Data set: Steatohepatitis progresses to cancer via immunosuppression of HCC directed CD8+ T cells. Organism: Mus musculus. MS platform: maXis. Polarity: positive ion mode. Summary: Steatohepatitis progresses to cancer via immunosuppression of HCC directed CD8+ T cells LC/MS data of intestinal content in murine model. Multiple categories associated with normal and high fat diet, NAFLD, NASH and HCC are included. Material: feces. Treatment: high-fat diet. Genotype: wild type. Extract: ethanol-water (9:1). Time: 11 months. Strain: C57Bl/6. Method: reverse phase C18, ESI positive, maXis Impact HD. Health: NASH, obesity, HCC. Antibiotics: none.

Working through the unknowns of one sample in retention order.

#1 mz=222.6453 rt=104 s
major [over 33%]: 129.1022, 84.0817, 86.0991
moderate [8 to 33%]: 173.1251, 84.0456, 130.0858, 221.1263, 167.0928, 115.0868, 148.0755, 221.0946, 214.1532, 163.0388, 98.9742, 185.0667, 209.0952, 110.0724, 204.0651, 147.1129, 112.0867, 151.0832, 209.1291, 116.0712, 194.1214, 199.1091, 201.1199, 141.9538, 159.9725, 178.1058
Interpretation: Not annotated.

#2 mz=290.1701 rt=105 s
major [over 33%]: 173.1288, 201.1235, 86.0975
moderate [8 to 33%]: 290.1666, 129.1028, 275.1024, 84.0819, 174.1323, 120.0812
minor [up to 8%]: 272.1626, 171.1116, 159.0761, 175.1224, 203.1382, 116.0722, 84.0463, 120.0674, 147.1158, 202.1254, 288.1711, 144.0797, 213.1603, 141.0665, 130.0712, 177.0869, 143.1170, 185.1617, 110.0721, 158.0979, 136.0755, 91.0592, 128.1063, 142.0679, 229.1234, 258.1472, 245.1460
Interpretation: Ion C12H24N3O5+, likely [M+H]+ of C12H23N3O5; structure open. This scan alone may not settle the call. (p = 0.92).
Annotated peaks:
86.0975 C5H12N+
120.0812 C8H10N+
129.1028 C6H13N2O+
159.0761 C6H11N2O3+
173.1288 C8H17N2O2+
175.1224 C11H15N2+
201.1235 C9H17N2O3+
Structure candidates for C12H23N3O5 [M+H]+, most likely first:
5% Ser-Ala-Ile, CCC(C)C(NC(=O)C(C)NC(=O)C(N)CO)C(=O)O
4% Ser-Ala-Leu, CC(C)CC(NC(=O)C(C)NC(=O)C(N)CO)C(=O)O
4% Thr-Gly-Leu, CC(C)CC(NC(=O)CNC(=O)C(N)C(C)O)C(=O)O
87% other

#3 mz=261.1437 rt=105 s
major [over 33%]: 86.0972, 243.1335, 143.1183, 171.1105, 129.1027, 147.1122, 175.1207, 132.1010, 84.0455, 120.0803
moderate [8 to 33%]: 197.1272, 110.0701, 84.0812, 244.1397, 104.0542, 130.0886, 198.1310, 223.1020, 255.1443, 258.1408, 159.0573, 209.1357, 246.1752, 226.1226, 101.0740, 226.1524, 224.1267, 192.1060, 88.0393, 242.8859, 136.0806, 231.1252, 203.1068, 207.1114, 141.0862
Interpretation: [M+H]+ of C11H20N2O5; a weak lead is gamma-Glutamylleucine, CC(C)CC(NC(=O)CCC(N)C(=O)O)C(=O)O or something close to it. (p = 0.56).
Annotated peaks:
84.0812 C5H10N+
86.0972 C5H12N+
88.0393 C3H6NO2+
120.0803 C8H10N+
129.1027 C6H13N2O+
143.1183 C7H15N2O+
147.1122 C6H15N2O2+
243.1335 C11H19N2O4+
Structure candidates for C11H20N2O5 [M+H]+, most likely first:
6% Glu-Leu, CC(C)CC(NC(=O)C(N)CCC(=O)O)C(=O)O
6% glutamylisoleucine, CCC(C)C(NC(=O)C(N)CCC(=O)O)C(=O)O
5% gamma-Glutamylleucine, CC(C)CC(NC(=O)CCC(N)C(=O)O)C(=O)O
83% other

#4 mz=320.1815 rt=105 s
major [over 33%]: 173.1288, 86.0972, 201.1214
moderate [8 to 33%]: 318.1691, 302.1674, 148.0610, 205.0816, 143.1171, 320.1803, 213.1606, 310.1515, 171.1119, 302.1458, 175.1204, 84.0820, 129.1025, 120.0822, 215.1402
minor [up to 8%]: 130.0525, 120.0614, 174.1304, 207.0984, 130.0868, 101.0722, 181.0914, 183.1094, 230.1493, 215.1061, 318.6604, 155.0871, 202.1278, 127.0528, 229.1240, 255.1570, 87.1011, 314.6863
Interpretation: Ion C13H26N3O6+, likely [M+H]+ of C13H25N3O6; structure open. This scan alone may not settle the call. (p = 0.93).
Annotated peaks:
86.0972 C5H12N+
129.1025 C6H13N2O+
130.0868 C6H12NO2+
143.1171 C7H15N2O+
148.0610 C5H10NO4+
173.1288 C8H17N2O2+
205.0816 C7H13N2O5+
207.0984 C7H15N2O5+
213.1606 C11H21N2O2+
215.1402 C10H19N2O3+
230.1493 C10H20N3O3+
320.1803 C13H26N3O6+ (precursor)

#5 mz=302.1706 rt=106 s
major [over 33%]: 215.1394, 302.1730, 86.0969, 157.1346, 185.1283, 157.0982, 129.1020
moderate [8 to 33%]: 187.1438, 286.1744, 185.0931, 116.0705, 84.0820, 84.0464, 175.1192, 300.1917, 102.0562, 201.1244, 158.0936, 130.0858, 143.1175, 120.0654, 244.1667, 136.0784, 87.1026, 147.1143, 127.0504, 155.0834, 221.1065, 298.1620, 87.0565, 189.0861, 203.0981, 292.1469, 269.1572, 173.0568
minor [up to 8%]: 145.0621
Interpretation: Ion C13H24N3O5+, likely [M+H]+ of C13H23N3O5; structure open. (p = 0.85).
Annotated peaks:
86.0969 C5H12N+
116.0705 C5H10NO2+
120.0654 C4H10NO3+
127.0504 C5H7N2O2+
129.1020 C6H13N2O+
130.0858 C6H12NO2+
143.1175 C7H15N2O+
157.0982 C7H13N2O2+
157.1346 C8H17N2O+
173.0568 C6H9N2O4+
185.0931 C8H13N2O3+
185.1283 C9H17N2O2+
187.1438 C9H19N2O2+
201.1244 C9H17N2O3+
215.1394 C10H19N2O3+
244.1667 C11H22N3O3+
302.1730 C13H24N3O5+ (precursor)

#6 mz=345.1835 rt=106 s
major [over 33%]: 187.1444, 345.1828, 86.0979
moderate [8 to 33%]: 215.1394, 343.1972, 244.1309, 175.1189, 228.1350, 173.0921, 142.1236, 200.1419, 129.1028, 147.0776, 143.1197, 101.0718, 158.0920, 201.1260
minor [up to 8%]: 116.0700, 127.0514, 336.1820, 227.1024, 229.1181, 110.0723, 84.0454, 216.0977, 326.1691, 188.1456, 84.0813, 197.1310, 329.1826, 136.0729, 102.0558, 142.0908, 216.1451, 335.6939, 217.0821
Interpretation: Fragments with one fitting formula: 173.0921 C7H13N2O3+, 158.0920 C6H12N3O2+, 142.1236 C8H16NO+, 129.1028 C6H13N2O+, 116.0700 C5H10NO2+, 102.0558 C4H8NO2+, 101.0718 C4H9N2O+, 84.0813 C5H10N+.

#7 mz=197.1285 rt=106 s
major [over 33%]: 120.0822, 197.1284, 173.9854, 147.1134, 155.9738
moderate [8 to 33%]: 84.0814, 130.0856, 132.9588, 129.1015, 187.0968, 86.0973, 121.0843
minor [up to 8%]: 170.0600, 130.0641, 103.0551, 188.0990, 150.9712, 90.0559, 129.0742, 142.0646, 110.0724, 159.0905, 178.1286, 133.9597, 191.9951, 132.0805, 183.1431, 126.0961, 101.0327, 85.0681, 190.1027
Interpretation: The ion is C10H17N2O2+. This scan alone may not settle the call.

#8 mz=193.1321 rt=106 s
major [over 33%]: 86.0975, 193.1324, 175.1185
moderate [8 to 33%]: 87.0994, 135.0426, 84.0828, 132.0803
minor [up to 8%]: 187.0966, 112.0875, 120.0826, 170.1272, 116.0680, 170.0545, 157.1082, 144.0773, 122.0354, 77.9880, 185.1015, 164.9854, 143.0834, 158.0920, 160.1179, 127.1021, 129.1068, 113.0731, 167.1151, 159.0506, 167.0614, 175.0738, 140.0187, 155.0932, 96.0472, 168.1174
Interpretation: Fragments with one fitting formula: 132.0803 C9H10N+.
